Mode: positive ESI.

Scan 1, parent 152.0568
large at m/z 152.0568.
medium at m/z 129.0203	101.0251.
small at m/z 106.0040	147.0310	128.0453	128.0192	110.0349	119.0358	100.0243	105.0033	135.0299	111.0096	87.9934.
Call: Composition C5H6N5O+; not identified further. Observed at 41 s.

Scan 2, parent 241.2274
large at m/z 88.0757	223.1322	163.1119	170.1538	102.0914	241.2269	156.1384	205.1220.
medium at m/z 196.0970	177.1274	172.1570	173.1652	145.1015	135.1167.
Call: Losses from the precursor: C5H8 to 173.1652. By mass alone: 173.1652 C9H21N2O+, 170.1538 C10H20NO+, 156.1384 C9H18NO+, 102.0914 C5H12NO+, 88.0757 C4H10NO+. Observed at 193 s.

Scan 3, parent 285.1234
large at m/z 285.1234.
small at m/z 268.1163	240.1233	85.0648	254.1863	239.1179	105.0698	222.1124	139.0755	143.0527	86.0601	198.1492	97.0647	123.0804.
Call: Tentative composition C16H17N2O3+. This ion alone may not settle the call. Confidence 0.78. Observed at 194 s.
Peak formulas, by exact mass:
- 85.0648 C5H9O+
- 86.0601 C4H8NO+
- 97.0647 C6H9O+
- 105.0698 C8H9+
- 123.0804 C8H11O+
- 139.0755 C8H11O2+
- 239.1179 C15H15N2O+ (loss of CH2O2)
- 285.1234 precursor

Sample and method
Source given for the study: environmental samples
Acquired on: Q Exactive
Study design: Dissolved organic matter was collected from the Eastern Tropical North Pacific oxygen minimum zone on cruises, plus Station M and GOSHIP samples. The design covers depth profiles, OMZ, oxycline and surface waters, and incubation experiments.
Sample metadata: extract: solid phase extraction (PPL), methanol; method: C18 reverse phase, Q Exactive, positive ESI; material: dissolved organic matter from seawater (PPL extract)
Title: Lab ETNP 2017 and 2018
Keywords: DOM, marine metabolomes
